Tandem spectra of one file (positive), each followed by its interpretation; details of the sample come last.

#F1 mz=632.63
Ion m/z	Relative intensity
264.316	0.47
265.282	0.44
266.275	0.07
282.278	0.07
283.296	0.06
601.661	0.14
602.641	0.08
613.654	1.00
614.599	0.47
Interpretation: Reads as inorganic or metal-containing ion. A better scan would help confirm this. Retention time: 64.7 min.

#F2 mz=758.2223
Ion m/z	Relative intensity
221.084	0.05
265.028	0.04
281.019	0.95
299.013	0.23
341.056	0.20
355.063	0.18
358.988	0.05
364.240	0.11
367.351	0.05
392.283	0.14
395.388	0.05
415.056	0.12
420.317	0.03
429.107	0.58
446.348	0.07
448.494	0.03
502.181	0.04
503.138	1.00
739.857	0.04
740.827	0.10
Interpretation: Reads as siloxane background ion. A better scan would help confirm this. Retention time: 64.3 min.

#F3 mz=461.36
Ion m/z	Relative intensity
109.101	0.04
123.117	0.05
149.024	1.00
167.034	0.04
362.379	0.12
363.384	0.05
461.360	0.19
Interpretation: Small ions: 123.117 C9H15+. Retention time: 63.1 min.

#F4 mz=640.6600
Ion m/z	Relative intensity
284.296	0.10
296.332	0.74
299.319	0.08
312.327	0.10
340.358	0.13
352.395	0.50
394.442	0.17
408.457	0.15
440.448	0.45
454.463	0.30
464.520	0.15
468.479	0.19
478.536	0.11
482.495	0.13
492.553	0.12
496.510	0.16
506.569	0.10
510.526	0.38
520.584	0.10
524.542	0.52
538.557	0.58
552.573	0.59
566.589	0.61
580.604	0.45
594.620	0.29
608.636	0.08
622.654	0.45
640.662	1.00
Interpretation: No annotation. Retention time: 63.7 min.

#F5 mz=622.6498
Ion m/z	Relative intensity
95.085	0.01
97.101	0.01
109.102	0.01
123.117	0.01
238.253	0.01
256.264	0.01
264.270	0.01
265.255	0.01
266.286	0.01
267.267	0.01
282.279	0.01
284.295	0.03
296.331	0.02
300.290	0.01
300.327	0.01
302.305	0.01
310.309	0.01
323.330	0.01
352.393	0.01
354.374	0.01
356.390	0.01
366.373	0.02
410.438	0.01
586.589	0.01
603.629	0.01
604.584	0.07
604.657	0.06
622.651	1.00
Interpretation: Small ions: 123.117 C9H15+, 109.102 C8H13+, 97.101 C7H13+, 95.085 C7H11+. Retention time: 63.5 min.

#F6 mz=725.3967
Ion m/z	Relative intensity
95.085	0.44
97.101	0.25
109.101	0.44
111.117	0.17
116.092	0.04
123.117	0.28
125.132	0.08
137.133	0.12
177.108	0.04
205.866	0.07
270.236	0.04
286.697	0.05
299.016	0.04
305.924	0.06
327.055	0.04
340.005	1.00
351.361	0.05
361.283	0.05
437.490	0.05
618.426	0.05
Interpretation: Small ions: 137.133 C10H17+, 125.132 C9H17+, 123.117 C9H15+, 111.117 C8H15+, 109.101 C8H13+, 97.101 C7H13+, 95.085 C7H11+. Retention time: 62.9 min.

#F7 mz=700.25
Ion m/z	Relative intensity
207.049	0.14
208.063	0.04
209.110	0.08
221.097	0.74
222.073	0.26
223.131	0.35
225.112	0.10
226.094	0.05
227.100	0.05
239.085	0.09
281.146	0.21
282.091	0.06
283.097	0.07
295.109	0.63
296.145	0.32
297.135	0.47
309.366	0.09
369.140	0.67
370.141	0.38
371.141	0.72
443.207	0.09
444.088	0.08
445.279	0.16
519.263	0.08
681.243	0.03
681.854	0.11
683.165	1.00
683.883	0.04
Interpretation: Reads as siloxane background ion. A better scan would help confirm this. Retention time: 64.6 min.

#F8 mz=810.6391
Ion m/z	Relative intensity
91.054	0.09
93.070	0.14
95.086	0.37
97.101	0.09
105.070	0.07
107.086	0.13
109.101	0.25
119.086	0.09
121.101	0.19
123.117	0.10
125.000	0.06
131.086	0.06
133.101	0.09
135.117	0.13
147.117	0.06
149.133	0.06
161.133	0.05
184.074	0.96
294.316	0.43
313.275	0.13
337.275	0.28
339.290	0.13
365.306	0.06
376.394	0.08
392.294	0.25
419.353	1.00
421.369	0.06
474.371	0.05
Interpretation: Small ions: 149.133 C11H17+, 147.117 C11H15+, 135.117 C10H15+, 133.101 C10H13+, 131.086 C10H11+, 123.117 C9H15+, 121.101 C9H13+, 119.086 C9H11+, 109.101 C8H13+, 107.086 C8H11+, 105.070 C8H9+, 97.101 C7H13+, 95.086 C7H11+, 93.070 C7H9+, 91.054 C7H7+. Retention time: 64.3 min.

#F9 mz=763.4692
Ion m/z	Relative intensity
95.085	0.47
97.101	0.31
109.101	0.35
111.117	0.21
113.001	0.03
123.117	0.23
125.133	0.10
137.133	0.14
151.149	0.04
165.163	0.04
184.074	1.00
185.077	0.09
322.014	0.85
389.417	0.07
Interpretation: Small ions: 137.133 C10H17+, 125.133 C9H17+, 123.117 C9H15+, 111.117 C8H15+, 109.101 C8H13+, 97.101 C7H13+, 95.085 C7H11+. Retention time: 64.1 min.

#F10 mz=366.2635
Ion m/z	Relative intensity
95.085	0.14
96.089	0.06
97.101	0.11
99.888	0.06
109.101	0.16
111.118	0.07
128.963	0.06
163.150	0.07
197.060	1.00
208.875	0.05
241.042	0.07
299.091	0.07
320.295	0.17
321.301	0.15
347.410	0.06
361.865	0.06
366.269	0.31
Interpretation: Small ions: 111.118 C8H15+, 109.101 C8H13+, 97.101 C7H13+, 95.085 C7H11+. Retention time: 63.2 min.

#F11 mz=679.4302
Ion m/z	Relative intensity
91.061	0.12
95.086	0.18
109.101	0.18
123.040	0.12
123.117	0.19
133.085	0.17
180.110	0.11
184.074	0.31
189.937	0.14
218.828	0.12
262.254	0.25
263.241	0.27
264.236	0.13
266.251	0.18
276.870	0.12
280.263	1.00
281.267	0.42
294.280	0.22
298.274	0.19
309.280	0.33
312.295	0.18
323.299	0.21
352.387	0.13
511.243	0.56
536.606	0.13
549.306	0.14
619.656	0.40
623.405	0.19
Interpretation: Small ions: 123.117 C9H15+, 109.101 C8H13+, 95.086 C7H11+. Retention time: 63.4 min.

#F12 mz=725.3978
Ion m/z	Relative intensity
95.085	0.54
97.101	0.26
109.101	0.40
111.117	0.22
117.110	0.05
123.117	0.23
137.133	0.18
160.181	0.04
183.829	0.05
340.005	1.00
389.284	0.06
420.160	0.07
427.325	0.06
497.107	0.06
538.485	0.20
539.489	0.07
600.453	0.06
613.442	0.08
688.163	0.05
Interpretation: Small ions: 137.133 C10H17+, 123.117 C9H15+, 111.117 C8H15+, 109.101 C8H13+, 97.101 C7H13+, 95.085 C7H11+. Retention time: 64.0 min.

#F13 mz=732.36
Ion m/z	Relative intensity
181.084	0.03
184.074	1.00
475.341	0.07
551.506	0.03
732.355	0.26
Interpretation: No confident match or formula. Retention time: 63.0 min.

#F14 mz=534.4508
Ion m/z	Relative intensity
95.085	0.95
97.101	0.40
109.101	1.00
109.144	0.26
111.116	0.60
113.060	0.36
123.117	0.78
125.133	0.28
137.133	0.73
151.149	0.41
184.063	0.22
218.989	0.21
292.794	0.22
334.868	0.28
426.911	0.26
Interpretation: Small ions: 151.149 C11H19+, 137.133 C10H17+, 125.133 C9H17+, 123.117 C9H15+, 111.116 C8H15+, 109.101 C8H13+, 97.101 C7H13+, 95.085 C7H11+. Retention time: 63.1 min.

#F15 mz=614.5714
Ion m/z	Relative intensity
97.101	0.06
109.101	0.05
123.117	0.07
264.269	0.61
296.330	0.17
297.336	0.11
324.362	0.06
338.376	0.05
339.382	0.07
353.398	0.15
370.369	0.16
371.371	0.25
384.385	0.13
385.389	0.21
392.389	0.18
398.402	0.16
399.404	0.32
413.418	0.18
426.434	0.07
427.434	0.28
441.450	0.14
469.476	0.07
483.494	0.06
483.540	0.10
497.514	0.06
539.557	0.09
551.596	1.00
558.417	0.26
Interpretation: Small ions: 123.117 C9H15+, 97.101 C7H13+. Retention time: 64.1 min.

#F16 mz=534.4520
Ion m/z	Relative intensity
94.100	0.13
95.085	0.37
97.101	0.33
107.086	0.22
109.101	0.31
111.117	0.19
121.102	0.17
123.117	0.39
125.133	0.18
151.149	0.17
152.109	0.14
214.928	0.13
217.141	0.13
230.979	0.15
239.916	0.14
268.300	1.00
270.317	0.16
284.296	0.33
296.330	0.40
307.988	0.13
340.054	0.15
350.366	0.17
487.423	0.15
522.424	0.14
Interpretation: Small ions: 151.149 C11H19+, 125.133 C9H17+, 123.117 C9H15+, 121.102 C9H13+, 111.117 C8H15+, 109.101 C8H13+, 107.086 C8H11+, 97.101 C7H13+, 95.085 C7H11+. Retention time: 64.2 min.

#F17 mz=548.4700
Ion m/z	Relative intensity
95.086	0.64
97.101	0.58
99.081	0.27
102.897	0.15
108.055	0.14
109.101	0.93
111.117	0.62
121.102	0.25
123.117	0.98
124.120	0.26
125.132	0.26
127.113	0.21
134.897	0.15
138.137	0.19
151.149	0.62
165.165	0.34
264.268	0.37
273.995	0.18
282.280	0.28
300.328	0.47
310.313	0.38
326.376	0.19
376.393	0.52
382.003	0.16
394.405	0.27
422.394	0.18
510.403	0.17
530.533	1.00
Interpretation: Small ions: 151.149 C11H19+, 125.132 C9H17+, 123.117 C9H15+, 111.117 C8H15+, 109.101 C8H13+, 99.081 C6H11O+, 97.101 C7H13+, 95.086 C7H11+. Retention time: 63.9 min.

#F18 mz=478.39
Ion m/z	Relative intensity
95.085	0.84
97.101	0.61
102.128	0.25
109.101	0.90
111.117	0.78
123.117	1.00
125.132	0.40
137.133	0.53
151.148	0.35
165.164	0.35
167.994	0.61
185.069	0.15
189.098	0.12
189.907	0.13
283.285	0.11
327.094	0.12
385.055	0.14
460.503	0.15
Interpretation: Small ions: 165.164 C12H21+, 151.148 C11H19+, 137.133 C10H17+, 125.132 C9H17+, 123.117 C9H15+, 111.117 C8H15+, 109.101 C8H13+, 102.128 C6H16N+, 97.101 C7H13+, 95.085 C7H11+. Retention time: 63.3 min.

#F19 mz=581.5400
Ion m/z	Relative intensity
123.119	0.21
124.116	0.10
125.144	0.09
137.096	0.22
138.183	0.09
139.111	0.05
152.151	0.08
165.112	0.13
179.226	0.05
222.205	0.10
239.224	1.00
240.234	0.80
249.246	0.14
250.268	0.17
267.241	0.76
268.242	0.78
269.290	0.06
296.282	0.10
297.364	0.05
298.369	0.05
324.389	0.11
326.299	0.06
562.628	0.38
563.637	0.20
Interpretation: Tentative composition C37H71O4+. What was isolated is the M+2 isotope of that ion. Retention time: 64.4 min.

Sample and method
Source: Homo sapiens
MS platform: LTQ Orbitrap Velos
Study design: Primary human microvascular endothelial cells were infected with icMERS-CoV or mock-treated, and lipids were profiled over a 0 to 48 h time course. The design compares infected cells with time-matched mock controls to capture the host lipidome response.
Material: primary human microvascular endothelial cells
Extract: MPLEx chloroform phase (lipids)
Treatment: mock infection
Time: 36 h
Method: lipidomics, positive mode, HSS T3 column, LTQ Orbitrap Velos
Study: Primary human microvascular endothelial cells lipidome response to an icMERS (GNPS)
Keywords: omics, lipidomics, MERS-CoV
